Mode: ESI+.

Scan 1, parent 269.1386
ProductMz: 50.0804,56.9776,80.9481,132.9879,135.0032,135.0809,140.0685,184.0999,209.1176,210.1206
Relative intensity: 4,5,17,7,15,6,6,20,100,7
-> Assigned ions: 209.1176 C12H17O3+, 135.0809 C9H11O+. Ion C14H21O5+, likely [M+H]+ of C14H20O5; structure open. (p = 0.74). Eluted at 237 s.
Chance of each structure for C14H20O5 [M+H]+: CCCCCc1oc(CCC(=O)O)c(C(=O)O)c1C, p=0.51; other, p=0.49

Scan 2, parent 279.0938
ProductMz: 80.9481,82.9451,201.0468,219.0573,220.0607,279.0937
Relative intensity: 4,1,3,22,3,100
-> Ion formula probably C18H16OP+. Eluted at 252 s.

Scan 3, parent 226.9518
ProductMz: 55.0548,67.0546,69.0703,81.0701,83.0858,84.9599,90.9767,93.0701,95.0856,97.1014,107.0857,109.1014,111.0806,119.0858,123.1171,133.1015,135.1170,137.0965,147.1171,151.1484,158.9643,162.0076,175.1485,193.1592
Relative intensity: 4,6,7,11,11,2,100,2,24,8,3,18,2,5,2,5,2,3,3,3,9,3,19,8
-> Likely salt cluster ion: C3HO4F3Na3+. (p = 0.95). Eluted at 244 s.

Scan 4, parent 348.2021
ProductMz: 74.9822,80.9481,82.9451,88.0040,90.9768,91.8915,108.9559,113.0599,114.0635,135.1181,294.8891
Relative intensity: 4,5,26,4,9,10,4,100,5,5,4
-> [M+NH4]+ of C16H26O7; best candidate, uncertain: Tetraethylene glycol dimethacrylate, C=C(C)C(=O)OCCOCCOCCOCCOC(=O)C(=C)C. (p = 0.65). Eluted at 260 s.
Chance of each structure for C16H26O7 [M+NH4]+: Tetraethylene glycol dimethacrylate, C=C(C)C(=O)OCCOCCOCCOCCOC(=O)C(=C)C, p=0.65; other, p=0.35

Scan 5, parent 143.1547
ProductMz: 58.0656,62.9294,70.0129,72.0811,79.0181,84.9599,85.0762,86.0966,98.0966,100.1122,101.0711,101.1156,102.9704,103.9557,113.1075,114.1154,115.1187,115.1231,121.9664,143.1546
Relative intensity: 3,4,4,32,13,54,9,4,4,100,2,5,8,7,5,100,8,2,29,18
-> Fragment formulas: 100.1122 C6H14N+, 72.0811 C4H10N+. Ion C8H19N2+, likely [M+H]+ of C8H18N2; structure open. (p = 0.75). Eluted at 261 s.

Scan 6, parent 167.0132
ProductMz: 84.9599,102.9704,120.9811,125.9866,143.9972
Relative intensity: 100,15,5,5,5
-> Likely inorganic or metal-containing ion. (p = 0.80). Eluted at 262 s.

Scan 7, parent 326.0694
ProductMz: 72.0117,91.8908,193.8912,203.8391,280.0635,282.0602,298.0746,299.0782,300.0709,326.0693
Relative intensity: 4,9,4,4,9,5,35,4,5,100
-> Ion formula probably C17H13ClN3O2+. (p = 0.51). Eluted at 258 s.

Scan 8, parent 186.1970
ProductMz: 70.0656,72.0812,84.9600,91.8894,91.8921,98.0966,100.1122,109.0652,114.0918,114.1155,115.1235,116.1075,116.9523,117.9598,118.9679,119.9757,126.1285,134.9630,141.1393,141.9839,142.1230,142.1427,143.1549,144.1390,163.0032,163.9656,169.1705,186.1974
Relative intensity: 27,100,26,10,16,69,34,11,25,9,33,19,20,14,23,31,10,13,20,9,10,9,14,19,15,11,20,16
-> Fragment formulas: 169.1705 C10H21N2+, 115.1235 C6H15N2+, 100.1122 C6H14N+, 98.0966 C6H12N+, 72.0812 C4H10N+, 70.0656 C4H8N+. Ion C10H24N3+, likely [M+H]+ of C10H23N3; structure open. (p = 0.82). Eluted at 270 s.

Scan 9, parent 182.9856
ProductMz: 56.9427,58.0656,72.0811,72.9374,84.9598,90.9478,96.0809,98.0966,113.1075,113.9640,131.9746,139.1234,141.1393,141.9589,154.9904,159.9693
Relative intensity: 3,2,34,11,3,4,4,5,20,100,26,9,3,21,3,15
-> Likely iron adduct ion: FeC5H7N2O2+. (p = 0.82). Eluted at 252 s.

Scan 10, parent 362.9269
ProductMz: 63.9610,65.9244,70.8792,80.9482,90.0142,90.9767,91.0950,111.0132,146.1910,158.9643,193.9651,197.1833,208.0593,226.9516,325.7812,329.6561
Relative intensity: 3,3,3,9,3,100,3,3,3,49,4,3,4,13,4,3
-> Likely salt cluster ion: C5H5O10Na6+. (p = 0.94). Eluted at 245 s.

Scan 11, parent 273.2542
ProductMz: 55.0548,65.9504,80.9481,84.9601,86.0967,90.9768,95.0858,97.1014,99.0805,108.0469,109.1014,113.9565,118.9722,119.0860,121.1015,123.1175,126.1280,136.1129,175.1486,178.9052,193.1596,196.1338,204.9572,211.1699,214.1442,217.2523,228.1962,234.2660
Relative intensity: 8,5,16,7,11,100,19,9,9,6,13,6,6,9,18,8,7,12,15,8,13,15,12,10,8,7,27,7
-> Mass differences fit C2H7N to 228.1962. Small ions: 126.1280 C8H16N+, 123.1175 C9H15+, 109.1014 C8H13+, 99.0805 C6H11O+, 97.1014 C7H13+, 95.0858 C7H11+, 86.0967 C5H12N+, 55.0548 C4H7+. Eluted at 244 s.

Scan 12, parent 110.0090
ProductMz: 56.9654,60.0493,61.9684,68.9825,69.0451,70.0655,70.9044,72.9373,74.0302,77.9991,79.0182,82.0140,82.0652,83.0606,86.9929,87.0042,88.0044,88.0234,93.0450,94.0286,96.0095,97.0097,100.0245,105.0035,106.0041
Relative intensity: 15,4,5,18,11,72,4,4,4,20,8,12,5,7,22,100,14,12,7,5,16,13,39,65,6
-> Likely magnesium adduct ion: MgC3H4NO2+. (p = 0.78). Eluted at 247 s.

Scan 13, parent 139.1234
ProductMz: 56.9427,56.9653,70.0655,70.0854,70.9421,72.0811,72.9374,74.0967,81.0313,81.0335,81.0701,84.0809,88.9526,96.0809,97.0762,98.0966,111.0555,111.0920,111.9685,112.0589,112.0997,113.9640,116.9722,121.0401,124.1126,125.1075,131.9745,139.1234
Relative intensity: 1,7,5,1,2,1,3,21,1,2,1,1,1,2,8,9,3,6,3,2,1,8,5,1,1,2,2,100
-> Ion formula probably C8H15N2+. This scan alone may not settle the call. (p = 0.72). Eluted at 263 s.

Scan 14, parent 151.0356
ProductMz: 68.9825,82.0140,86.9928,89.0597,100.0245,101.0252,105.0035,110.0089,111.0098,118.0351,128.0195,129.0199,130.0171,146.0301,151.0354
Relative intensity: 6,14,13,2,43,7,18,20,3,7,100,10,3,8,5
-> Likely magnesium adduct ion: MgC5H7N2O2+. (p = 0.79). Eluted at 245 s.

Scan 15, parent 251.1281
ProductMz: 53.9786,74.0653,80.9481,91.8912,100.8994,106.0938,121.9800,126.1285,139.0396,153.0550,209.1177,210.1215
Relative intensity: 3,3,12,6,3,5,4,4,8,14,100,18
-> The ion is C14H19O4+. This scan alone may not settle the call. (p = 0.91). Eluted at 237 s.

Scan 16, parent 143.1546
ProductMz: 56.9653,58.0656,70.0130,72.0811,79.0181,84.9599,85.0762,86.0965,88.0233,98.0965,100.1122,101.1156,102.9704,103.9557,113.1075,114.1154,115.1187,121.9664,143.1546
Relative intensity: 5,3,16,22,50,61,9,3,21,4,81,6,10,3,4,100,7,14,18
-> Assigned ions: 100.1122 C6H14N+, 85.0762 C4H9N2+, 72.0811 C4H10N+. Ion C8H19N2+, likely [M+H]+ of C8H18N2; structure open. (p = 0.74). Eluted at 240 s.

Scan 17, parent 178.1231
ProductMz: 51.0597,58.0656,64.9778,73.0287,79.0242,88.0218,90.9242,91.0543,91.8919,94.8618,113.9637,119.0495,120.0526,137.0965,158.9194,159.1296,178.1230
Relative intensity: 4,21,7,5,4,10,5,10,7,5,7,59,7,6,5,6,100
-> The ion is C11H16NO+. This scan alone may not settle the call. (p = 0.98). Eluted at 268 s.
Chance of each structure for C11H16NO [M]+: trimethyl(phenacyl)azanium, C[N+](C)(C)CC(=O)c1ccccc1, p=0.23; (2-formylphenyl)methyl-trimethylazanium, C[N+](C)(C)Cc1ccccc1C=O, p=0.18; (3-formylphenyl)methyl-trimethylazanium, C[N+](C)(C)Cc1cccc(C=O)c1, p=0.12; [(E)-2-(4-hydroxyphenyl)ethenyl]-trimethylazanium, C[N+](C)(C)C=Cc1ccc(O)cc1, p=0.11; (4-formylphenyl)methyl-trimethylazanium, C[N+](C)(C)Cc1ccc(C=O)cc1, p=0.04; other, p=0.32

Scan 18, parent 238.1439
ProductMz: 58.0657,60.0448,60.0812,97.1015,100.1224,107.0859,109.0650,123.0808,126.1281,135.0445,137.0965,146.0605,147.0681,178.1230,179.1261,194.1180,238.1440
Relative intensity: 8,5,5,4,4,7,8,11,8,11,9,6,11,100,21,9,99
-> Fragments: 178.1230 C11H16NO+, 123.0808 C8H11O+. Ion formula probably C13H20NO3+. (p = 0.70). Eluted at 247 s.

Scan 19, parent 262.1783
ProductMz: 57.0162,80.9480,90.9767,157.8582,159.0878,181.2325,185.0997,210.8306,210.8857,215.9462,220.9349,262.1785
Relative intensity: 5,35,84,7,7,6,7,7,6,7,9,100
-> Likely inorganic or metal-containing ion. (p = 0.80). Eluted at 255 s.

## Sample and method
Species: Homo sapiens
Instrument: Q Exactive
Run details: material: serum
Dataset: U19 T1000 Serum Untargeted Metabolomics
Keywords: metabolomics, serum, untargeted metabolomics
